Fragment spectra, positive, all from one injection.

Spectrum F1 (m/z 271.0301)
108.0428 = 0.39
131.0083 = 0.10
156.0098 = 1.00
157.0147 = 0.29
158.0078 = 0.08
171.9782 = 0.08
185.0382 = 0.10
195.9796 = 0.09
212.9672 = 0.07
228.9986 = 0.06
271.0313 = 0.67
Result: [M+H]+ of C9H10N4O2S2, probably sulfamethizole, Cc1nnc(NS(=O)(=O)c2ccc(N)cc2)s1. Class: Benzene and substituted derivatives. tR 142 s.
Ranked candidates for C9H10N4O2S2 [M+H]+: sulfamethizole, Cc1nnc(NS(=O)(=O)c2ccc(N)cc2)s1 (0.90) | something else (0.10)
Peaks: m/z 271.0313 C9H11N4O2S2+ precursor | m/z 185.0382 C7H9N2O2S+ loss of C2H2N2S | m/z 156.0098 C4H4N4OS+• | m/z 108.0428 C4H4N4+•

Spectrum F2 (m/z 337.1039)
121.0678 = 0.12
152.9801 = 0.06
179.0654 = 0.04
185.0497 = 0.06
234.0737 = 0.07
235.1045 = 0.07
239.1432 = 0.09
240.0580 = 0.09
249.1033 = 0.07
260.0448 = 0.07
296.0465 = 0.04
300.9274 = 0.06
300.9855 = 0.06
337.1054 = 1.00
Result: The ion is C18H18NaO5+. Another ion of the same compound would help confirm this. tR 164 s.

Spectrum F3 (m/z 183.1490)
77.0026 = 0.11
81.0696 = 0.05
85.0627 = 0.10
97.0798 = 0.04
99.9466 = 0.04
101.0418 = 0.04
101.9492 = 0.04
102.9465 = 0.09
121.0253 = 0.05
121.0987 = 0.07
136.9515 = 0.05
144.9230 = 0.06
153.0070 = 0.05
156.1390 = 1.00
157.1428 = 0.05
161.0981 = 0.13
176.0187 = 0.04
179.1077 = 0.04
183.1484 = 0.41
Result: Tentative composition C10H19N2O+. tR 167 s.
Peaks: m/z 183.1484 C10H19N2O+ precursor | m/z 156.1390 C9H18NO+ loss of HCN | m/z 81.0696 C6H9+ loss of C4H10N2O

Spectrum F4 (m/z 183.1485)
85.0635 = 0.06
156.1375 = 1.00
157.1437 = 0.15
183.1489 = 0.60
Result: Likely formula C10H18N2O ([M+H]+, ion C10H19N2O+). This scan alone may not settle the call. tR 168 s.
Peaks: m/z 183.1489 C10H19N2O+ precursor | m/z 156.1375 C9H18NO+ loss of HCN

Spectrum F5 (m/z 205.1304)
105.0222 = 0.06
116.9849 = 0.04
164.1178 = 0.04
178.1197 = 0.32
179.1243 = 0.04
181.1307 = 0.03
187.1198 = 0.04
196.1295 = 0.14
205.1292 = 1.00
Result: Precursor loses H2O to 187.1198, HCN to 178.1197. tR 168 s.

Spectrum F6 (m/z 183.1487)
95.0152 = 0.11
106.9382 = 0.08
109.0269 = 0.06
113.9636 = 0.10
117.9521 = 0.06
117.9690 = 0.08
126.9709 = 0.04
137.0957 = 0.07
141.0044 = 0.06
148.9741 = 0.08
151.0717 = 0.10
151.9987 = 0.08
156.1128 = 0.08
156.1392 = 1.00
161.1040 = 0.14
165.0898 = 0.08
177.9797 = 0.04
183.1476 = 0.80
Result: Likely formula C10H18N2O ([M+H]+, ion C10H19N2O+). tR 169 s.
Peaks: m/z 183.1476 C10H19N2O+ precursor | m/z 156.1392 C9H18NO+ loss of HCN | m/z 137.0957 C9H13O+ loss of CH6N2

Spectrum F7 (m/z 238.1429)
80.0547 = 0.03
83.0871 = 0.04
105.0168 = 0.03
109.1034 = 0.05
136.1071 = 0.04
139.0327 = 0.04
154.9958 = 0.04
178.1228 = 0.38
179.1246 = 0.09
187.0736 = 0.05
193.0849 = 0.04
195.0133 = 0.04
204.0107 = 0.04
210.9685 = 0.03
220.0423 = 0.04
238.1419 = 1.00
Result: The ion is C13H20NO3+. This scan alone may not settle the call. tR 205 s.

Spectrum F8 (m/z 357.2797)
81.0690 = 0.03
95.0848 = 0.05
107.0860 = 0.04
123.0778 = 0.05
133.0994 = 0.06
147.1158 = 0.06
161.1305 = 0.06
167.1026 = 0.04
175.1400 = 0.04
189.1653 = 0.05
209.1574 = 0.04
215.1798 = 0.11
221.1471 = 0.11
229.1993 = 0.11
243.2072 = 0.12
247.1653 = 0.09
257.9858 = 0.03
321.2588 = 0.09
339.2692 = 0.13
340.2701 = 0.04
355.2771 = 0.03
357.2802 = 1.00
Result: The ion is C24H37O2+. tR 252 s.

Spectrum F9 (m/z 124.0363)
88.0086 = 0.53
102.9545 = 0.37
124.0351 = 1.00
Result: Tentative composition C4H7NNaO2+. This scan alone may not settle the call. tR 423 s.

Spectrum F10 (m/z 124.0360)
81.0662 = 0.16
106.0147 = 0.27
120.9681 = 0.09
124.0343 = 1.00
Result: Tentative composition C4H7NNaO2+. This scan alone may not settle the call. tR 423 s.

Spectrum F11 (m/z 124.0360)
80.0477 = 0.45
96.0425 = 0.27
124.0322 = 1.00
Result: Tentative composition C4H7NNaO2+. This scan alone may not settle the call. tR 433 s.
Peaks: m/z 96.0425 C3H7NNaO+ loss of CO | m/z 80.0477 C3H7NNa+ loss of CO2

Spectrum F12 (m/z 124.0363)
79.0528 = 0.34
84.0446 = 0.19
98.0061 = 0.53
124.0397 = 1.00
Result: Tentative composition C4H7NNaO2+. This scan alone may not settle the call. tR 438 s.

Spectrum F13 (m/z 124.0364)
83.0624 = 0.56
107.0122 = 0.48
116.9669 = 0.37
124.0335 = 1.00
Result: Tentative composition C4H7NNaO2+. This scan alone may not settle the call. tR 440 s.

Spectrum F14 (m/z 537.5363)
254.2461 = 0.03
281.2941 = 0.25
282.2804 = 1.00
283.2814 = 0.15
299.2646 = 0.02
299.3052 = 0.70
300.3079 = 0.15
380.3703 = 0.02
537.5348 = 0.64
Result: [M+H]+ of C34H68N2O2; a weak lead is N-[2-(hexadecanoylamino)ethyl]hexadecanamide, CCCCCCCCCCCCCCCC(=O)NCCNC(=O)CCCCCCCCCCCCCCC or something close to it. Class: Fatty Acyls. tR 448 s.
Ranked candidates for C34H68N2O2 [M+H]+: N-[2-(hexadecanoylamino)ethyl]hexadecanamide, CCCCCCCCCCCCCCCC(=O)NCCNC(=O)CCCCCCCCCCCCCCC (0.67) | something else (0.33)
Peaks: m/z 537.5348 C34H69N2O2+ precursor | m/z 299.3052 C18H39N2O+ | m/z 282.2804 C18H36NO+ | m/z 281.2941 C18H37N2+

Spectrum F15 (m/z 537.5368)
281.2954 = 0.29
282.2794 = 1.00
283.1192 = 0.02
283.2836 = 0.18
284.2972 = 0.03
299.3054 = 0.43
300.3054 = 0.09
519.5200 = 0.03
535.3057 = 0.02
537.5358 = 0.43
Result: [M+H]+ of C34H68N2O2; a weak lead is N-[2-(hexadecanoylamino)ethyl]hexadecanamide, CCCCCCCCCCCCCCCC(=O)NCCNC(=O)CCCCCCCCCCCCCCC or something close to it. Class: Fatty Acyls. tR 448 s.
Ranked candidates for C34H68N2O2 [M+H]+: N-[2-(hexadecanoylamino)ethyl]hexadecanamide, CCCCCCCCCCCCCCCC(=O)NCCNC(=O)CCCCCCCCCCCCCCC (0.67) | something else (0.33)
Peaks: m/z 537.5358 C34H69N2O2+ precursor | m/z 299.3054 C18H39N2O+ | m/z 282.2794 C18H36NO+ | m/z 281.2954 C18H37N2+

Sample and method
This injection: a blank or control run
